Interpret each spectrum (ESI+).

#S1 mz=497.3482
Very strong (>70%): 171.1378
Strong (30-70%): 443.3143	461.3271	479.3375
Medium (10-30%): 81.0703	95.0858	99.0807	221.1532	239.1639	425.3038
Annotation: Small ions: 171.1378 C10H19O2+, 99.0807 C6H11O+, 95.0858 C7H11+, 81.0703 C6H9+. tR 5.7 min.

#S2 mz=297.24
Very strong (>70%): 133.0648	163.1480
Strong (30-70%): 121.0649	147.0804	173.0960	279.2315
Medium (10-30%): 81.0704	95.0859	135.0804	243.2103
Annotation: Small ions: 95.0859 C7H11+, 81.0704 C6H9+. tR 5.8 min.

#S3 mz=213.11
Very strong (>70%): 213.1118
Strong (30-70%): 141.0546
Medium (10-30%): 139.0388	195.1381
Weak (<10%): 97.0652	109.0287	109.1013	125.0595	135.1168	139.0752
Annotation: Small ions: 141.0546 C7H9O3+, 139.0388 C7H7O3+, 125.0595 C7H9O2+. tR 5.7 min.

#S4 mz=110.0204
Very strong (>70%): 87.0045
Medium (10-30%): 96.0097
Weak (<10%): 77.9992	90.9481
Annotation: Reads as magnesium adduct ion (MgC2H4N3O+). tR 5.6 min.

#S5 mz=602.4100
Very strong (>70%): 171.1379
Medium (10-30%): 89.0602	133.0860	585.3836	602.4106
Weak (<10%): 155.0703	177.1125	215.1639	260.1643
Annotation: Small ions: 171.1379 C10H19O2+, 133.0860 C6H13O3+, 89.0602 C4H9O2+. tR 5.7 min.

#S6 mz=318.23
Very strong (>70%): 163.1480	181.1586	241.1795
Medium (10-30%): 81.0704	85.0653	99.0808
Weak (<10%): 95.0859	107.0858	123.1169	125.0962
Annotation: Small ions: 125.0962 C8H13O+, 123.1169 C9H15+, 107.0858 C8H11+, 99.0808 C6H11O+, 95.0859 C7H11+, 85.0653 C5H9O+, 81.0704 C6H9+. tR 5.8 min.

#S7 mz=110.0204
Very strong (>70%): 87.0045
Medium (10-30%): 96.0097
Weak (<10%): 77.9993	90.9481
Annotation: Reads as magnesium adduct ion (MgC2H4N3O+). tR 5.7 min.

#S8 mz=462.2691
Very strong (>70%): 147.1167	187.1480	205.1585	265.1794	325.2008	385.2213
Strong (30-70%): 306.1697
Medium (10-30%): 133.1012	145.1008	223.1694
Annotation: Small ions: 147.1167 C11H15+, 145.1008 C11H13+, 133.1012 C10H13+. tR 5.7 min.

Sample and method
Sample origin: Homo sapiens
Mass spectrometer: Q Exactive
Study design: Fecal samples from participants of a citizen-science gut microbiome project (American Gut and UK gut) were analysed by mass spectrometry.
Material: feces
Method: Q Exactive
Study: AMG SeedGrant
MassIVE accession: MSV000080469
